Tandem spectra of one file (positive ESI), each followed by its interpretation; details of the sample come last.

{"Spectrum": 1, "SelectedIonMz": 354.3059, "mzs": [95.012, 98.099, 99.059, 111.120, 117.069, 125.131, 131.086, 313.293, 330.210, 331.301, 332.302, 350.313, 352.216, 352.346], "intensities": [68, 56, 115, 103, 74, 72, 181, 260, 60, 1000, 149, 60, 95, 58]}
Fragments with one fitting formula: 131.086 C10H11+, 125.131 C9H17+. No confident formula. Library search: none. Elutes at 5.8 min.

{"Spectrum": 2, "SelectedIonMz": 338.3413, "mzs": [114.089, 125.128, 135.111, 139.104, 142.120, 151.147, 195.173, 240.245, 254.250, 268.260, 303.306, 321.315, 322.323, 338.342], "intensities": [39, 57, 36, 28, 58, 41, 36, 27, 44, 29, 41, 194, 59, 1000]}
Ion formula probably C22H44NO+. Elutes at 5.9 min.

{"Spectrum": 3, "SelectedIonMz": 537.5360, "mzs": [281.295, 282.279, 283.284, 284.285, 299.305, 300.309, 318.783, 371.100, 381.800, 476.293, 489.805, 491.831, 512.822, 537.537], "intensities": [189, 849, 225, 27, 491, 153, 18, 18, 20, 24, 131, 22, 20, 1000], "label": ["C18H37N2+", "C18H36NO+", "", "", "C18H39N2O+", "", "", "", "", "", "", "", "", "C34H69N2O2+ (precursor)"]}
[M+H]+ of C34H68N2O2; a weak lead is N-[2-(hexadecanoylamino)ethyl]hexadecanamide, CCCCCCCCCCCCCCCC(=O)NCCNC(=O)CCCCCCCCCCCCCCC or something close to it. Class: Fatty Acyls. (p = 0.62). Elutes at 6.0 min.
Structure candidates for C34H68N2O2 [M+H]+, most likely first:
N-[2-(hexadecanoylamino)ethyl]hexadecanamide, CCCCCCCCCCCCCCCC(=O)NCCNC(=O)CCCCCCCCCCCCCCC: 0.62
not listed: 0.38

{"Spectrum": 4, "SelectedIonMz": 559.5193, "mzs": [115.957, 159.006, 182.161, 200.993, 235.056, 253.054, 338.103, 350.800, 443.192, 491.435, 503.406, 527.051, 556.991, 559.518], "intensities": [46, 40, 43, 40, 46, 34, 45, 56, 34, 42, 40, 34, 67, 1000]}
Ion formula C34H68N2NaO2+; adduct and structure open. This ion alone may not settle the call. Elutes at 6.0 min.

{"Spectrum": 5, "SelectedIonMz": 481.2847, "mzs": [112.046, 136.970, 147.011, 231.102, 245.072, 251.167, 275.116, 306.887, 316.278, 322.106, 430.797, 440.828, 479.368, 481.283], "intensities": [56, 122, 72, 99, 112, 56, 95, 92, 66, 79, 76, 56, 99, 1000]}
Ion formula probably C30H38N2NaO2+. This ion alone may not settle the call. Elutes at 6.0 min.

{"Spectrum": 6, "SelectedIonMz": 459.3021, "mzs": [139.965, 152.096, 206.875, 235.048, 249.107, 291.116, 347.177, 348.175, 357.145, 388.655, 403.240, 404.244, 456.369, 459.303], "intensities": [60, 80, 67, 138, 78, 637, 1000, 227, 65, 51, 978, 227, 53, 563], "label": ["", "", "", "C12H12O3P+", "", "C16H20O3P+", "C20H28O3P+", "", "", "", "C24H36O3P+", "", "", "C28H44O3P+ (precursor)"]}
[M+H]+ of C28H43O3P; best candidate, uncertain: bis(2,4-ditert-butylphenyl) hydrogen phosphite, CC(C)(C)c1ccc(OP(O)Oc2ccc(C(C)(C)C)cc2C(C)(C)C)c(C(C)(C)C)c1. Class: Benzene and substituted derivatives. (p = 0.51). Elutes at 6.0 min.
Structure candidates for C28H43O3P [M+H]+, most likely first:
bis(2,4-ditert-butylphenyl) hydrogen phosphite, CC(C)(C)c1ccc(OP(O)Oc2ccc(C(C)(C)C)cc2C(C)(C)C)c(C(C)(C)C)c1: 0.51
bis(2,6-ditert-butylphenyl) hydrogen phosphite, CC(C)(C)c1cccc(C(C)(C)C)c1OP(O)Oc1c(C(C)(C)C)cccc1C(C)(C)C: 0.03
not listed: 0.46

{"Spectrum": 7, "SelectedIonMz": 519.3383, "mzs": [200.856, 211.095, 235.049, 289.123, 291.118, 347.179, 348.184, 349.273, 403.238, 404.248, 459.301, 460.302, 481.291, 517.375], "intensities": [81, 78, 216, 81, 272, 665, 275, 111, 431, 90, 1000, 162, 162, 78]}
Ion formula probably C30H49NO4P+. What was isolated is the M+1 isotope of that ion. (p = 0.51). Elutes at 6.0 min.

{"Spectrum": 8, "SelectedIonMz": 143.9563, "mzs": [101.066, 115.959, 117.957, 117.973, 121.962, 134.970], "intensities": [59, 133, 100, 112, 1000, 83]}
Likely inorganic or metal-containing ion. This scan alone may not settle the call. (p = 0.61). Elutes at 6.0 min.

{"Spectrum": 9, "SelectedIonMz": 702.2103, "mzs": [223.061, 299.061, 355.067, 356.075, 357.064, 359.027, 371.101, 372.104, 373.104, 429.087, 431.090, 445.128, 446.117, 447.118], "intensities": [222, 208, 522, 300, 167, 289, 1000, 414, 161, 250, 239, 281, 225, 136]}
Likely siloxane background ion. (p = 0.95). Elutes at 6.1 min.

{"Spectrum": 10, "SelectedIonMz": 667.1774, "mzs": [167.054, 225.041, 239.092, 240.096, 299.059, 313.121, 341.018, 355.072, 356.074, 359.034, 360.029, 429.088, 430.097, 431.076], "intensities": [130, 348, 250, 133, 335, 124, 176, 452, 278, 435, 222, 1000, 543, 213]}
Likely siloxane background ion. This scan alone may not settle the call. (p = 0.93). Elutes at 6.1 min.

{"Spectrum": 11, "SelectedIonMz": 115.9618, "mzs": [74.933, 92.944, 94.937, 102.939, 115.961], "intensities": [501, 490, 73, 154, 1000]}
Likely inorganic or metal-containing ion. This scan alone may not settle the call. (p = 0.78). Elutes at 6.1 min.

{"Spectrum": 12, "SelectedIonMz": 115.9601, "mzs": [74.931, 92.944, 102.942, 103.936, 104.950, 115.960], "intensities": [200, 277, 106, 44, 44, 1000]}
Likely inorganic or metal-containing ion. (p = 0.80). Elutes at 6.2 min.

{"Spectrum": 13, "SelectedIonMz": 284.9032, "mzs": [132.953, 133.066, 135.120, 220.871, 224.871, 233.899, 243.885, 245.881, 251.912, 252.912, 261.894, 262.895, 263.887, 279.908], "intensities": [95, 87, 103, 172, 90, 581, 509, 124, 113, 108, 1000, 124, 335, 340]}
Likely inorganic or metal-containing ion. (p = 0.80). Elutes at 6.2 min.

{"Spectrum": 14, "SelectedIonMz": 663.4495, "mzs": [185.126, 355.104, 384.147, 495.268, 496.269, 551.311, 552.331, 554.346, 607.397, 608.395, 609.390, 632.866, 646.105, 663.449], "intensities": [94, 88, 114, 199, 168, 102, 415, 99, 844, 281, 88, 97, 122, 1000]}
Ion formula C42H64O4P+; adduct and structure open. This scan alone may not settle the call. Elutes at 6.3 min.

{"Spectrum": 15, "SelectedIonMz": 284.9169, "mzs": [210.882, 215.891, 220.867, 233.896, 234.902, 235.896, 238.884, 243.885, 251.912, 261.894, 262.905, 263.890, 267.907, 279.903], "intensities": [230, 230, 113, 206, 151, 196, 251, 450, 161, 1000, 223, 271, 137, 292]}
Likely inorganic or metal-containing ion. This scan alone may not settle the call. (p = 0.64). Elutes at 6.3 min.

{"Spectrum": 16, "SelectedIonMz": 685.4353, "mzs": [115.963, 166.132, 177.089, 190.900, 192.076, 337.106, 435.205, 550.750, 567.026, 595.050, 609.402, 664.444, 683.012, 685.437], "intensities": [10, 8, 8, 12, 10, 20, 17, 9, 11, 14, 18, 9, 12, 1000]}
Ion formula C42H63NaO4P+; adduct and structure open. This ion alone may not settle the call. Elutes at 6.3 min.

{"Spectrum": 17, "SelectedIonMz": 680.4793, "mzs": [307.115, 337.106, 365.101, 365.136, 366.143, 439.214, 495.268, 551.323, 552.331, 607.390, 608.396, 663.456, 664.451, 665.450], "intensities": [67, 278, 86, 1000, 204, 128, 167, 197, 218, 337, 181, 926, 511, 116], "label": ["", "", "", "", "", "", "C30H40O4P+", "C34H48O4P+", "", "C38H56O4P+", "", "C42H64O4P+", "C41H63NO4P+", ""]}
Ion formula probably C42H67NO4P+. (p = 0.57). Elutes at 6.4 min.

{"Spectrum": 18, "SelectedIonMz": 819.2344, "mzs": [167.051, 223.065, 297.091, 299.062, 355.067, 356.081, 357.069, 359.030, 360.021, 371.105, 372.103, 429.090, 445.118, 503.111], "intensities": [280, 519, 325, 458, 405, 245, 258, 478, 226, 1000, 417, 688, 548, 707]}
Likely siloxane background ion. This scan alone may not settle the call. (p = 0.93). Elutes at 6.4 min.

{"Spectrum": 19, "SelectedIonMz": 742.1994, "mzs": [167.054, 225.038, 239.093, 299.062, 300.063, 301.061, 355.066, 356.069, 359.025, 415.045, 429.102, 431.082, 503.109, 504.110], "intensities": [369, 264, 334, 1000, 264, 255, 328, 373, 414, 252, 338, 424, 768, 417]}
No confident formula. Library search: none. Elutes at 6.5 min.

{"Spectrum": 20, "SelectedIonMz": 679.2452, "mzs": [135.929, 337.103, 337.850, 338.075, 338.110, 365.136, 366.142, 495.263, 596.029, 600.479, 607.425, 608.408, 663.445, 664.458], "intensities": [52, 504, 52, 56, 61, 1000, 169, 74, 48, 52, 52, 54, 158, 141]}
Ion formula probably C35H35N8O5S+. (p = 0.56). Elutes at 6.5 min.
Structure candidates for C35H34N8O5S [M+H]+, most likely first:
[C-]#[N+]C(=Cc1cc2c(s1)-c1ccc(N(C)CCOC(=O)NCc3ccc(COc4nc(N)nc5nc[nH]c45)cc3)cc1C2(C)C)C(=O)OC: 0.22
COC(=O)C(C#N)=Cc1cc2c(s1)-c1ccc(N(C)CCOC(=O)NCc3ccc(COc4nc(N)nc5nc[nH]c45)cc3)cc1C2(C)C: 0.09
not listed: 0.69

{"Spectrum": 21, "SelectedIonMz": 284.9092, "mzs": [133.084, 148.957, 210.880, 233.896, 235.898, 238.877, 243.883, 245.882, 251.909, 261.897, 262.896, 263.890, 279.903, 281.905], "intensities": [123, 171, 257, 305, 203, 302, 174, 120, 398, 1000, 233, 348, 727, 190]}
Likely inorganic or metal-containing ion. This scan alone may not settle the call. (p = 0.66). Elutes at 6.5 min.

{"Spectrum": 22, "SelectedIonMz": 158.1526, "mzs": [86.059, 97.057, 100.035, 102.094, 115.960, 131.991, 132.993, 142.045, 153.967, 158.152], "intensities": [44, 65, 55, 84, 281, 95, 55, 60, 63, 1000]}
Likely inorganic or metal-containing ion. This scan alone may not settle the call. (p = 0.70). Elutes at 6.5 min.

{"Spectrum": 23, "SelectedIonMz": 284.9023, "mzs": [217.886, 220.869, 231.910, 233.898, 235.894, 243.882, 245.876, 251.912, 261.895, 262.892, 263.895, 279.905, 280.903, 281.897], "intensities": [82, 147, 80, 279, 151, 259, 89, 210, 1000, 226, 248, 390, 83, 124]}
Likely inorganic or metal-containing ion. (p = 0.80). Elutes at 6.8 min.

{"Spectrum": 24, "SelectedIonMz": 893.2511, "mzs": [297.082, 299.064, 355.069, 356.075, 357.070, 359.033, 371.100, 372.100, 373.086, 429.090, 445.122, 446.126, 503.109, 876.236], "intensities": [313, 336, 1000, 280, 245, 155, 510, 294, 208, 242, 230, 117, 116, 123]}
Likely siloxane background ion. This scan alone may not settle the call. (p = 0.93). Elutes at 6.8 min.

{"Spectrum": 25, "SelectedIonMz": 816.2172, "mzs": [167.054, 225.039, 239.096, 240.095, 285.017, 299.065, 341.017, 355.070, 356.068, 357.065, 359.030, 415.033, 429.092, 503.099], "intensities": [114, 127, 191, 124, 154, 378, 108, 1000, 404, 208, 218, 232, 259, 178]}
Likely siloxane background ion. (p = 0.95). Elutes at 6.8 min.

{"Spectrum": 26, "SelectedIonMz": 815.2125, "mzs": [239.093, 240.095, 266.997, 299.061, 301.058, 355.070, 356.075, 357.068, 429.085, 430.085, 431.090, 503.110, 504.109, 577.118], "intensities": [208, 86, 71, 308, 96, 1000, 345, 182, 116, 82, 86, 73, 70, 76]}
Likely siloxane background ion. (p = 0.95). Elutes at 6.8 min.

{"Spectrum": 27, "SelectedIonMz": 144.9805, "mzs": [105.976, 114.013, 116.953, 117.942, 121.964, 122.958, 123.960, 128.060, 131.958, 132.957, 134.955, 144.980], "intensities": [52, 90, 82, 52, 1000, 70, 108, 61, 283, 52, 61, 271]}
Likely inorganic or metal-containing ion. (p = 0.80). Elutes at 6.9 min.

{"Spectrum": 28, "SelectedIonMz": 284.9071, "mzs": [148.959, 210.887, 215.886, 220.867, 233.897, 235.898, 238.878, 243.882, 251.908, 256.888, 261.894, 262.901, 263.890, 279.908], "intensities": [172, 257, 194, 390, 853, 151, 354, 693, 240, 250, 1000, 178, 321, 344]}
Likely inorganic or metal-containing ion. (p = 0.80). Elutes at 6.9 min.

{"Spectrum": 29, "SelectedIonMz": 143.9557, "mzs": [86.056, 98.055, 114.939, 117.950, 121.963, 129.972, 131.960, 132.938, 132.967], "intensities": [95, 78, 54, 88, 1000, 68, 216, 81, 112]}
Likely inorganic or metal-containing ion. (p = 0.80). Elutes at 7.0 min.

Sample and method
Organism: Homo sapiens
Acquired on: maXis
Material: urine
Clinical group: healthy
Study: DrugMetabolism
Keywords: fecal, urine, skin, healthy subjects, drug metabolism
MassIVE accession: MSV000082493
